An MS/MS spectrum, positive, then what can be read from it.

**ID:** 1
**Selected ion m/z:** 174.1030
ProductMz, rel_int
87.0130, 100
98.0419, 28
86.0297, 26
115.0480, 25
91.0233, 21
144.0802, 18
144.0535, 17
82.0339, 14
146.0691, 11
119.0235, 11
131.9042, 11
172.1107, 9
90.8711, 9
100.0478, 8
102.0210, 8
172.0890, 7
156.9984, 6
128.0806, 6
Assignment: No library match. No confident formula. Fragments with one fitting formula: 144.0802 C10H10N+. Elutes at 15 s.

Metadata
Organism: Lyngbya sp.
MS platform: impact HD
Sample: setting: Papua New Guinea; shrimp association: shrimp; extract: dichloromethane-methanol (2:1); latitude and longitude as deposited: 10.26 S, 150.77 E; material: cyanobacterial biomass
Project: Moorena bouillonii extracts
